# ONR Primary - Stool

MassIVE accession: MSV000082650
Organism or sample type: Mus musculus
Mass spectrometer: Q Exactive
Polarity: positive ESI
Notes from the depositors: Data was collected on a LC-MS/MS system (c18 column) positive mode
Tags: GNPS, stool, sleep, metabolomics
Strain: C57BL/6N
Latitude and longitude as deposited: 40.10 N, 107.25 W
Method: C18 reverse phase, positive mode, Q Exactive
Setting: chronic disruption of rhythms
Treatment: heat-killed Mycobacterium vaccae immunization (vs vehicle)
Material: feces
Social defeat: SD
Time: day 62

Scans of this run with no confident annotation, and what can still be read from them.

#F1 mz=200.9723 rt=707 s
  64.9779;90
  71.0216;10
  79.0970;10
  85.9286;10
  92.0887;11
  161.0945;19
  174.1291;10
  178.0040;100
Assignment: Reads as inorganic or metal-containing ion. This scan alone may not settle the call.

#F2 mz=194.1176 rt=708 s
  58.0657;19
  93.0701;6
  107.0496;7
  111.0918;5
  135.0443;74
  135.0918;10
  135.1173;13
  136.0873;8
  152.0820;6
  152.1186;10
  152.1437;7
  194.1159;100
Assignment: Neutral losses: C3H9N to 135.0443. Tentative formulas, best first: C11H16NO2+ (score 0.59, explains 48%). If right, neutral C11H15NO2, [M+H]+. If C11H16NO2+: fragments: 135.1173 C10H15+, 135.0443 C8H7O2+, 107.0496 C7H7O+, 93.0701 C7H9+, 58.0657 C3H8N+. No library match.

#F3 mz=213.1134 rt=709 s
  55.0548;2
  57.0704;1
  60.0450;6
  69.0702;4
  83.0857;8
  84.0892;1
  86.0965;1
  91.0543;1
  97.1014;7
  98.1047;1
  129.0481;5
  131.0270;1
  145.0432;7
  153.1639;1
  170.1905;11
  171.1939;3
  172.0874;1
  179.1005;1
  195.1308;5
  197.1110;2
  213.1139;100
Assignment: The ion is C12H13N4+. This ion alone may not settle the call.

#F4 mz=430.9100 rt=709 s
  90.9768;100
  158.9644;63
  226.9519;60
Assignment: Reads as inorganic or metal-containing ion.

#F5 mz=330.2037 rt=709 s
  83.0608;13 C4H7N2+
  124.0871;94 C6H10N3+
  148.0873;11 C8H10N3+
  165.1138;99 C8H13N4+
  166.0982;23 C8H12N3O+
  207.1245;100 C10H15N4O+
  230.1407;11 C12H16N5+
Assignment: Ion formula probably C16H24N7O+. This ion alone may not settle the call.

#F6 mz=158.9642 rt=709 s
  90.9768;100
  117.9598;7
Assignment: Reads as inorganic or metal-containing ion.

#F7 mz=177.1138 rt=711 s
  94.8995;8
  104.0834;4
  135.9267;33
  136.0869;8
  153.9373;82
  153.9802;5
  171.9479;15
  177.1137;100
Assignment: The ion is C9H13N4+. This scan alone may not settle the call. Some main peaks are unassigned, so the spectrum may be mixed.

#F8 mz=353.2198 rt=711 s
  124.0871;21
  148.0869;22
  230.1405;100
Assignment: Low-mass fragments fit 148.0869 C8H10N3+, 124.0871 C6H10N3+. Formula: undetermined. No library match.

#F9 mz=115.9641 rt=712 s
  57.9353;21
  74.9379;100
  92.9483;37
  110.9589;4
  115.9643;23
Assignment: Reads as inorganic or metal-containing ion.

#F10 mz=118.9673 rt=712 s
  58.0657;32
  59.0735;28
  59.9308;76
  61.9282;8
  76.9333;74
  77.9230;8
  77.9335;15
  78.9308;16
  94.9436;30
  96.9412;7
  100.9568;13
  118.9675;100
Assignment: Reads as inorganic or metal-containing ion.

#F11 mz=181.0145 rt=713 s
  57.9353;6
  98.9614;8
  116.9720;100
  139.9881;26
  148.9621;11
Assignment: Reads as inorganic or metal-containing ion.

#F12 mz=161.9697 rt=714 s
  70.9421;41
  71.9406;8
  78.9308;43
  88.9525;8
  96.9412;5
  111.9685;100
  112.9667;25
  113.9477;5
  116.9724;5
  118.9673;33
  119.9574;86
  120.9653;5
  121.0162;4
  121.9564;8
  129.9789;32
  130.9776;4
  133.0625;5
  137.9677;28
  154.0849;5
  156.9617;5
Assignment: Reads as inorganic or metal-containing ion.

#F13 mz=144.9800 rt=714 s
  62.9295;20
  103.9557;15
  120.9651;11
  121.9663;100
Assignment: Reads as inorganic or metal-containing ion.

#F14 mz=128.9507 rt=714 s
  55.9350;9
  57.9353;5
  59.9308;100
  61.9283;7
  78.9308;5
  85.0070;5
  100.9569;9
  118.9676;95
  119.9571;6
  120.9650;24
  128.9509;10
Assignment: Reads as inorganic or metal-containing ion.

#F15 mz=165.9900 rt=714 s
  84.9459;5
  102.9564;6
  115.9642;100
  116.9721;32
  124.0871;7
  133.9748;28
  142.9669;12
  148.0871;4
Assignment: Reads as inorganic or metal-containing ion.
